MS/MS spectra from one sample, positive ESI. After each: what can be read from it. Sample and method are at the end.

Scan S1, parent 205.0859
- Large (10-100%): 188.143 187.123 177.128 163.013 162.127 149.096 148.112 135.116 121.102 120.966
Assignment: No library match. No formula scored well. Fragments with one fitting formula: 121.102 C9H13+. RT = 4824 s

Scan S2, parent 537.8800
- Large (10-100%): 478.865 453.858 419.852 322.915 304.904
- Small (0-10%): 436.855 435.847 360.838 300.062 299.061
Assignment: Reads as inorganic or metal-containing ion. RT = 4756 s

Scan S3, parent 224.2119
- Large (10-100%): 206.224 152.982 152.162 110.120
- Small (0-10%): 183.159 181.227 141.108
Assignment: Composition C13H26N3+; not identified further. A better scan would help confirm this. Some main peaks are unassigned, so the spectrum may be mixed. RT = 4798 s

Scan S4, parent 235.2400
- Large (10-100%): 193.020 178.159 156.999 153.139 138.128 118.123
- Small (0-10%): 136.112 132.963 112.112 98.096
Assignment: Possibly a dimer of the ion at 118.123. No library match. No formula scored well. RT = 4764 s

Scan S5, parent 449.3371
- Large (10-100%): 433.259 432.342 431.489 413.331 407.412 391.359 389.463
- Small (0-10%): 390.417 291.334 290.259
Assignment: Tentative composition C26H45N2O4+. A better scan would help confirm this. Some main peaks are unassigned, so the spectrum may be mixed. RT = 4811 s

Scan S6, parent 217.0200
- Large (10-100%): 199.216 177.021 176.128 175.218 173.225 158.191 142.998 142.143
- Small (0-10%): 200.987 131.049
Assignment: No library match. No formula scored well. RT = 4835 s

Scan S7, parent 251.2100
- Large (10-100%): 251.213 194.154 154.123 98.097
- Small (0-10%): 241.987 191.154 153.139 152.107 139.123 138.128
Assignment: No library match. Tentative formulas, best first: C15H27N2O+ (score 0.66, explains 84%). If right, neutral C15H26N2O, [M+H]+. Assuming C15H27N2O+: fragments: 194.154 C12H20NO+, 191.154 C12H19N2+, 154.123 C9H16NO+, 153.139 C9H17N2+, 152.107 C9H14NO+, 139.123 C8H15N2+, 138.128 C9H16N+, 98.097 C6H12N+. RT = 4807 s

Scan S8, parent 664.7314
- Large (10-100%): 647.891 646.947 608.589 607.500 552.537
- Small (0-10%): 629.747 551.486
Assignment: Reads as inorganic or metal-containing ion. RT = 4839 s

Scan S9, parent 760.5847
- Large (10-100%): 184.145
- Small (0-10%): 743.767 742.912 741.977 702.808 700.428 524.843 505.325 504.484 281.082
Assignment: Tentative composition C42H83NO8P+. RT = 4753 s

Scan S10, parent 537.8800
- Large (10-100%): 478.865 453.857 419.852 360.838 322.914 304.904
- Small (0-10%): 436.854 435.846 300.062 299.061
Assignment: Reads as inorganic or metal-containing ion. RT = 4819 s

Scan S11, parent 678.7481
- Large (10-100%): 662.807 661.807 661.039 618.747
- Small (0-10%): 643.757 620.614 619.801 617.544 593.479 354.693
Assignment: Reads as inorganic or metal-containing ion. RT = 4773 s

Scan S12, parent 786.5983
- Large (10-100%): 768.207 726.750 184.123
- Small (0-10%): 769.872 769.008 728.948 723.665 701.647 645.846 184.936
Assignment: Tentative composition C44H85NO8P+. Some main peaks are unassigned, so the spectrum may be mixed. RT = 4770 s

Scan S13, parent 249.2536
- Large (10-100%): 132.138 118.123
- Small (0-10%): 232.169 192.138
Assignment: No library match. No formula scored well. Fragments with one fitting formula: 132.138 C7H18NO+, 118.123 C6H16NO+. RT = 4850 s

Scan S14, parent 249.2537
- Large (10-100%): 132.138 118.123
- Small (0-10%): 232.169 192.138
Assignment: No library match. No formula scored well. Fragments with one fitting formula: 132.138 C7H18NO+, 118.123 C6H16NO+. RT = 4787 s

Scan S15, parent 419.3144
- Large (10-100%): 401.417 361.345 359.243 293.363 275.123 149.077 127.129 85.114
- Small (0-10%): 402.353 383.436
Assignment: Tentative composition C26H43O4+. A better scan would help confirm this. Some main peaks are unassigned, so the spectrum may be mixed. RT = 4768 s

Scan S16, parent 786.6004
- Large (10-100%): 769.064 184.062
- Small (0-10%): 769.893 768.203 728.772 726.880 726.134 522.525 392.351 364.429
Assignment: Tentative composition C44H85NO8P+. RT = 4833 s

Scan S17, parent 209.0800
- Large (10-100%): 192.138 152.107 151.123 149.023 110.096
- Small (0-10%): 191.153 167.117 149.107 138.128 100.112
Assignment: Tentative composition C11H13O4+. A better scan would help confirm this. RT = 4781 s

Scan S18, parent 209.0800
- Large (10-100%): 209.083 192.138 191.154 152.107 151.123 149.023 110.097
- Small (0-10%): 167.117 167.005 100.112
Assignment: Tentative composition C11H13O4+. A better scan would help confirm this. RT = 4846 s

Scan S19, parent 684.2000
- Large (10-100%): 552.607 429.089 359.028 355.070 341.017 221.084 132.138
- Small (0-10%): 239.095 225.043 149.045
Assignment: Reads as siloxane background ion. RT = 4821 s

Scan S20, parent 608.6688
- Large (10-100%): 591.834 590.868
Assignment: Tentative composition C41H86NO+. A better scan would help confirm this. RT = 4838 s

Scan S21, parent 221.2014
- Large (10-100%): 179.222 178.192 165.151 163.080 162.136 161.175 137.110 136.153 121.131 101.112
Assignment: Tentative composition C14H25N2+. This ion alone may not settle the call. Some main peaks are unassigned, so the spectrum may be mixed. RT = 4793 s

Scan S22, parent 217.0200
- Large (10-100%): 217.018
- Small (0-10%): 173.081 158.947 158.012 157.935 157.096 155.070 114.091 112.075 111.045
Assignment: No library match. No formula scored well. RT = 4758 s

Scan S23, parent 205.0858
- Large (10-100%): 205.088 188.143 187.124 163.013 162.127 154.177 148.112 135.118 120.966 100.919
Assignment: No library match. No formula scored well. RT = 4761 s

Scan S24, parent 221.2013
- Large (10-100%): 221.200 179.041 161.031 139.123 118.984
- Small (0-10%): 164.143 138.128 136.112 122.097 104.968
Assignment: Tentative composition C14H25N2+. This ion alone may not settle the call. RT = 4856 s

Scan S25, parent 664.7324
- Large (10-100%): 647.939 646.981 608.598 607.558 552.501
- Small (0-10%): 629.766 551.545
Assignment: Reads as inorganic or metal-containing ion. A better scan would help confirm this. RT = 4776 s

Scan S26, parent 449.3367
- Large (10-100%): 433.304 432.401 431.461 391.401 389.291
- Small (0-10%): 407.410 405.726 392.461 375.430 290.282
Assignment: Tentative composition C26H45N2O4+. A better scan would help confirm this. Some main peaks are unassigned, so the spectrum may be mixed. RT = 4748 s

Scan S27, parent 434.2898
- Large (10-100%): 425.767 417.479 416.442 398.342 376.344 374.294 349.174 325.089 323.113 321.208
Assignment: Tentative composition C25H40NO5+. A better scan would help confirm this. Some main peaks are unassigned, so the spectrum may be mixed. RT = 4799 s

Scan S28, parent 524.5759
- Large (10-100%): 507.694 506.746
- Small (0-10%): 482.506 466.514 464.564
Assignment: Tentative composition C35H74NO+. RT = 4791 s

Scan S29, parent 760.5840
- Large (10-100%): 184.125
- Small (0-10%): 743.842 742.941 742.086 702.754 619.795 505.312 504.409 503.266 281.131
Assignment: Likely the lipid PC 34:1 (C42H82NO8P, [M+H]+). RT = 4818 s

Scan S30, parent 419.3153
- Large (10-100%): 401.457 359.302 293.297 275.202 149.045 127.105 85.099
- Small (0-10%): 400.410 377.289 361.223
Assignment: Tentative composition C26H43O4+. Some main peaks are unassigned, so the spectrum may be mixed. RT = 4832 s

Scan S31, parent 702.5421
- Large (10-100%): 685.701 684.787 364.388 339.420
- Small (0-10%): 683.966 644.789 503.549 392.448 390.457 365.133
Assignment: Composition C39H77NO7P+; not identified further. A better scan would help confirm this. Some main peaks are unassigned, so the spectrum may be mixed. RT = 4772 s

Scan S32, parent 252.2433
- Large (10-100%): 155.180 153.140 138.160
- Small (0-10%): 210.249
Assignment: Composition C15H30N3+; not identified further. A better scan would help confirm this. RT = 4802 s

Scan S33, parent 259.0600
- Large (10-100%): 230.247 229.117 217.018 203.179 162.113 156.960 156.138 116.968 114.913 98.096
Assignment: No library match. No formula scored well. Fragments with one fitting formula: 98.096 C6H12N+. RT = 4847 s

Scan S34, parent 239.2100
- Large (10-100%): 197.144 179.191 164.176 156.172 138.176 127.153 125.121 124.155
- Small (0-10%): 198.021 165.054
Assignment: Composition C14H27N2O+; not identified further. A better scan would help confirm this. Some main peaks are unassigned, so the spectrum may be mixed. RT = 4796 s

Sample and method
Species: Homo sapiens
Acquired on: LTQ Orbitrap Velos
Preparation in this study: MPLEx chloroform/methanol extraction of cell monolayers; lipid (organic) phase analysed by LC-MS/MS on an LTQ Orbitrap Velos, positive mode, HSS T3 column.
Treatment: icMERS-CoV infection
Material: primary human airway epithelial cells
Time: 48 h
Method: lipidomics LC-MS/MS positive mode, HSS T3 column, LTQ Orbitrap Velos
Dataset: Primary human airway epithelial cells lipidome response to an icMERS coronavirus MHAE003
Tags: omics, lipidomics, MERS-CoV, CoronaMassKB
